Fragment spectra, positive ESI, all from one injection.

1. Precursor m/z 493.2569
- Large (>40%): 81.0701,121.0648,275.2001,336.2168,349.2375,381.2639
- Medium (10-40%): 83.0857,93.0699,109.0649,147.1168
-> Fragments with one fitting formula: 147.1168 C11H15+, 109.0649 C7H9O+, 93.0699 C7H9+, 83.0857 C6H11+, 81.0701 C6H9+. Ranked ion formulas (unconfirmed): C22H41N2O8S+ 0.08. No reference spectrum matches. Eluted at 4.4 min.

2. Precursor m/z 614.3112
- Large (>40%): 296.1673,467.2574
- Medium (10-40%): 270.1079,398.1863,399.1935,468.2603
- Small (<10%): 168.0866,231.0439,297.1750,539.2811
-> Tentative composition C29H48N3O9S+. Another ion of the same compound would help confirm this. Confidence 0.59. Eluted at 4.4 min.
Peak assignments: 539.2811: C27H43N2O7S+ | 467.2574: C24H39N2O5S+ | 399.1935: C19H31N2O5S+ | 296.1673: C16H26NO2S+ | 270.1079: C11H16N3O5+ | 168.0866: C5H14NO5+

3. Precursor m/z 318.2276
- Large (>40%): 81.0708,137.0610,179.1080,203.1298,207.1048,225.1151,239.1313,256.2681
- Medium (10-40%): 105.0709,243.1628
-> Tentative composition C16H32NO5+. This spectrum alone may not be enough to confirm it. Eluted at 4.4 min.

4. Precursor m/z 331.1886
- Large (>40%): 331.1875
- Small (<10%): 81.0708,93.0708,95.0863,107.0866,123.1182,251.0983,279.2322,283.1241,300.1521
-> Fragments with one fitting formula: 95.0863 C7H11+. No formula scored well. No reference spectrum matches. Eluted at 4.4 min.

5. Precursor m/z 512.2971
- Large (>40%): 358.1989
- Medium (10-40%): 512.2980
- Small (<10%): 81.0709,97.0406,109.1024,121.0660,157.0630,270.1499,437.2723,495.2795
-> No formula scored well. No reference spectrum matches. Eluted at 4.4 min.

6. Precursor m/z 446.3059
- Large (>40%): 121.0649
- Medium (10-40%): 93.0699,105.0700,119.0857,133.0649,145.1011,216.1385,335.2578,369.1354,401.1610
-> Fragments with one fitting formula: 145.1011 C11H13+, 121.0649 C8H9O+, 119.0857 C9H11+, 105.0700 C8H9+, 93.0699 C7H9+. Ranked ion formulas (unconfirmed): C30H40NO2+ 0.26. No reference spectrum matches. Eluted at 4.4 min.

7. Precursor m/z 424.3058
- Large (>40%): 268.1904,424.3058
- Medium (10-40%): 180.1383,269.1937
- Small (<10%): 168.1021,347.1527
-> Ranked ion formulas (unconfirmed): C24H42NO5+ 0.56. Under C24H42NO5+: peaks explained: 268.1904 C15H26NO3+, 180.1383 C11H18NO+, 168.1021 C9H14NO2+. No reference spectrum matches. Eluted at 4.4 min.

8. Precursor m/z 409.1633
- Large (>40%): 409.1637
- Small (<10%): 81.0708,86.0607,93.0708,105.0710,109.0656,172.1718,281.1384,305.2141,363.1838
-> Fragments with one fitting formula: 109.0656 C7H9O+, 86.0607 C4H8NO+. No formula scored well. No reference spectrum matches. Eluted at 4.4 min.

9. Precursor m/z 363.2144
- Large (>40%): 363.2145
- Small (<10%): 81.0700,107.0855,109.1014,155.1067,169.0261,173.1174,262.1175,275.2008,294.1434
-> C19H32NaO5+; most likely C19H32O5 as [M+Na]+. No structure assigned. This scan alone may not settle the call. Confidence 0.78. Eluted at 4.4 min.
Peak assignments: 363.2145: C19H32NaO5+ precursor | 275.2008: C18H27O2+ | 262.1175: C13H19NaO4+• | 173.1174: C9H17O3+ | 155.1067: C9H15O2+ | 109.1014: C8H13+ | 107.0855: C8H11+ | 81.0700: C6H9+

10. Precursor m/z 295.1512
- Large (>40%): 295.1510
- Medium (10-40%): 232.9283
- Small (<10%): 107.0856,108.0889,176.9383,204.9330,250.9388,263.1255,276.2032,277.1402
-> C14H24NaO5+; most likely C14H24O5 as [M+Na]+. No structure assigned. Eluted at 4.4 min.

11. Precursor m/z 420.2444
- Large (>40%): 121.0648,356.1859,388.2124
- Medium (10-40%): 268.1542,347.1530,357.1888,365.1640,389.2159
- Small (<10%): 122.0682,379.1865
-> Fragments with one fitting formula: 121.0648 C8H9O+. No formula scored well. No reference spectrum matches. Eluted at 4.4 min.

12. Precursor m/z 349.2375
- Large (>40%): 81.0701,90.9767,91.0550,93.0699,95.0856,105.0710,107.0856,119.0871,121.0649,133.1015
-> Fragments with one fitting formula: 133.1015 C10H13+, 121.0649 C8H9O+, 107.0856 C8H11+, 95.0856 C7H11+, 93.0699 C7H9+, 91.0550 C7H7+, 81.0701 C6H9+. Possible markers: 91.0550 (benzyl or tropylium). Ranked ion formulas (unconfirmed): C21H33O4+ 0.22. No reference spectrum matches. Eluted at 4.4 min.

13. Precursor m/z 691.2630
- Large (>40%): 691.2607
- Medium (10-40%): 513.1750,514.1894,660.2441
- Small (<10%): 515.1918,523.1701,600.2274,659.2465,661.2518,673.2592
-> Precursor loses CH2O to 661.2518. Ranked ion formulas (unconfirmed): C38H40N2NaO9+ 0.80. The first would be C38H40N2O9 as [M+Na]+. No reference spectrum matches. Eluted at 4.5 min.

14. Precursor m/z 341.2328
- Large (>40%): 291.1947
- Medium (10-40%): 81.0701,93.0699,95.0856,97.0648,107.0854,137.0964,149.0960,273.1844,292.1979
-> Tentatively the lipid FA 18:3;O3 methyl ester (C19H32O5, [M+H]+). Confidence 0.54. Eluted at 4.5 min.
Peak assignments: 291.1947: C18H27O3+ | 273.1844: C18H25O2+ | 149.0960: C10H13O+ | 137.0964: C9H13O+ | 107.0854: C8H11+ | 97.0648: C6H9O+ | 95.0856: C7H11+ | 93.0699: C7H9+ | 81.0701: C6H9+

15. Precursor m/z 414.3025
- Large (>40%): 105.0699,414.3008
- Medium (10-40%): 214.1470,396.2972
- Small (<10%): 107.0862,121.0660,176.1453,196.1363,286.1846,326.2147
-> Tentative composition C26H40NO3+. This scan alone may not settle the call. Confidence 0.68. Eluted at 4.5 min.
Peak assignments: 414.3008: C26H40NO3+ precursor | 107.0862: C8H11+ | 105.0699: C8H9+

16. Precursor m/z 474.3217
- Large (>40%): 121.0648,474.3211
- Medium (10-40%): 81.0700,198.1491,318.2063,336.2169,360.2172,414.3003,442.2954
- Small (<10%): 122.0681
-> Tentative composition C28H44NO5+. Confidence 0.81. Eluted at 4.5 min.
Peak assignments: 474.3211: C28H44NO5+ precursor | 442.2954: C27H40NO4+ | 414.3003: C26H40NO3+ | 360.2172: C21H30NO4+ | 336.2169: C19H30NO4+ | 318.2063: C19H28NO3+ | 198.1491: C11H20NO2+ | 121.0648: C8H9O+ | 81.0700: C6H9+

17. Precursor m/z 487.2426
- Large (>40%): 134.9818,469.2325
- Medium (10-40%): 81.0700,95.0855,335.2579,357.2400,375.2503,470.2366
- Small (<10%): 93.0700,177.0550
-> Tentative composition C22H41NaO8P+. Confidence 0.59. Eluted at 4.5 min.
Peak assignments: 469.2325: C22H39NaO7P+ | 375.2503: C21H36NaO4+ | 335.2579: C21H35O3+ | 177.0550: C10H9O3+ | 134.9818: CH5NaO4P+ | 95.0855: C7H11+ | 93.0700: C7H9+ | 81.0700: C6H9+

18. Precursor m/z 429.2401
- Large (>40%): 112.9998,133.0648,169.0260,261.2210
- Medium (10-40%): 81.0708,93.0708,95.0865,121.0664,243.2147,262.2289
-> C27H34NaO3+; most likely C27H34O3 as [M+Na]+. No structure assigned. Another ion of the same compound would help confirm this. Confidence 0.75. Eluted at 4.5 min.
Peak assignments: 262.2289: C18H30O+• | 261.2210: C18H29O+ | 169.0260: C9H6NaO2+ | 133.0648: C9H9O+ | 95.0865: C7H11+ | 93.0708: C7H9+ | 81.0708: C6H9+

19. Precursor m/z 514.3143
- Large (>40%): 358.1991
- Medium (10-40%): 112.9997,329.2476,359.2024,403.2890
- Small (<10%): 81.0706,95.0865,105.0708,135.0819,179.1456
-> Tentative composition C28H45NNaO6+. Another ion of the same compound would help confirm this. Confidence 0.76. Eluted at 4.5 min.
Peak assignments: 358.1991: C19H29NNaO4+ | 329.2476: C22H33O2+ | 105.0708: C8H9+ | 95.0865: C7H11+ | 81.0706: C6H9+

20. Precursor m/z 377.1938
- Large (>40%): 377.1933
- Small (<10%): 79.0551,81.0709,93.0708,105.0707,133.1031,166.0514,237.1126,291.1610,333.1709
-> C19H30NaO6+; most likely C19H30O6 as [M+Na]+. No structure assigned. Eluted at 4.5 min.

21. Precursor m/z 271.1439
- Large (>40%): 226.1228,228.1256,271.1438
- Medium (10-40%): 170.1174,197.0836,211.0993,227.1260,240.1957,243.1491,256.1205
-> C16H19N2O2+; most likely C16H18N2O2 as [M+H]+. No structure assigned. This scan alone may not settle the call. Confidence 0.85. Eluted at 4.5 min.
Peak assignments: 271.1438: C16H19N2O2+ precursor | 256.1205: C15H16N2O2+• | 243.1491: C15H19N2O+ | 228.1256: C14H16N2O+• | 226.1228: C15H16NO+ | 211.0993: C14H13NO+• | 197.0836: C13H11NO+•

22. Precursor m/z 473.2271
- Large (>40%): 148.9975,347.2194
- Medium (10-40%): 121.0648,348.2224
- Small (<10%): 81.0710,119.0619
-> Tentative composition C21H39NaO8P+. Confidence 0.51. Eluted at 4.5 min.
Possible structures for C21H39O8P [M+Na]+ (probability): 10% CCC=CCCCCCCCC(=O)OC(COC(=O)CCC)COP(=O)(O)OCC | 90% none of these
Peak assignments: 347.2194: C19H32NaO4+ | 148.9975: C2H7NaO4P+ | 121.0648: C8H9O+

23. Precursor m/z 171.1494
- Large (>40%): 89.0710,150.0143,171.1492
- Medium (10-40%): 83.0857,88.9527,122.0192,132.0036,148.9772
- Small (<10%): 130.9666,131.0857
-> Tentative composition C9H19N2O+. This spectrum alone may not be enough to confirm it. Eluted at 4.6 min.

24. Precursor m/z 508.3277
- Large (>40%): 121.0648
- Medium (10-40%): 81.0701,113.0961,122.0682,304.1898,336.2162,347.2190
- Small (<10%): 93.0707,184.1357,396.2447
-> Fragments with one fitting formula: 121.0648 C8H9O+, 113.0961 C7H13O+, 93.0707 C7H9+, 81.0701 C6H9+. No formula scored well. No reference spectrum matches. Eluted at 4.6 min.

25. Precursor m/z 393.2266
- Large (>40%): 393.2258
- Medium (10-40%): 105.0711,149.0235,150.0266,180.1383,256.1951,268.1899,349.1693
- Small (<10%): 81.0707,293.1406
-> Tentative composition C22H33O6+. Eluted at 4.6 min.

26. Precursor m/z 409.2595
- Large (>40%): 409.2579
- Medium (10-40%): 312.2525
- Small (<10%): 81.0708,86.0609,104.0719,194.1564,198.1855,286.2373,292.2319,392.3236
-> Tentative composition C23H37O6+. This scan alone may not settle the call. Eluted at 4.6 min.

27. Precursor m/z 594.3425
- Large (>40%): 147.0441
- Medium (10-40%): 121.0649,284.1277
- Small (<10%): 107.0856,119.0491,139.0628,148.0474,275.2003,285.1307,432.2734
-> C35H48NO7+; most likely C35H47NO7 as [M+H]+. No structure assigned. Confidence 0.72. Eluted at 4.6 min.
Peak assignments: 432.2734: C25H38NO5+ | 284.1277: C17H18NO3+ | 275.2003: C18H27O2+ | 147.0441: C9H7O2+ | 121.0649: C8H9O+ | 119.0491: C8H7O+ | 107.0856: C8H11+

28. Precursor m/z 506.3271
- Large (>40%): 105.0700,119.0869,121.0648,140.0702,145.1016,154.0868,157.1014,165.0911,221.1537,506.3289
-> Fragments with one fitting formula: 157.1014 C12H13+, 154.0868 C8H12NO2+, 145.1016 C11H13+, 105.0700 C8H9+. No formula scored well. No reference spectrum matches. Eluted at 4.6 min.

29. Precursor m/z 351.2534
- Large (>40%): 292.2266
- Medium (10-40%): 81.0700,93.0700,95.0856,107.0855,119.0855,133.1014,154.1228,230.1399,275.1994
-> Tentative composition C21H35O4+. Confidence 0.86. Eluted at 4.6 min.
Possible structures (probability): 7% Beta-Cortol, CC12CCC(O)CC1CCC1C2C(O)CC2(C)C1CCC2(O)C(O)CO as [M+H-H2O]+ | 3% Tetrahydrocorticosterone, CC12CC(O)C3C(CCC4CC(O)CCC43C)C1CCC2C(=O)CO as [M+H]+ | 90% none of these
Peak assignments: 275.1994: C18H27O2+ | 133.1014: C10H13+ | 119.0855: C9H11+ | 107.0855: C8H11+ | 95.0856: C7H11+ | 93.0700: C7H9+ | 81.0700: C6H9+

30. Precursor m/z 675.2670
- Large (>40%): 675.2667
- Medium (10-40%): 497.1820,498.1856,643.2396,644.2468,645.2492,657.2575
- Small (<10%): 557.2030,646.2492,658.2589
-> Precursor loses H2O to 657.2575, CH4O to 643.2396. Ranked ion formulas (unconfirmed): C38H40N2NaO8+ 0.30. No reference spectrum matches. Eluted at 4.6 min.

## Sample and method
Organism or sample type: Zea mays with Bacillus subtilis
Instrument: Q-Exactive
Preparation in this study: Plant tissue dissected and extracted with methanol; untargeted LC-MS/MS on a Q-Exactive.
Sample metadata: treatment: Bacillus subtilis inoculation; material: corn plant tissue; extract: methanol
Dataset: Corn-Bacillus Interaction V
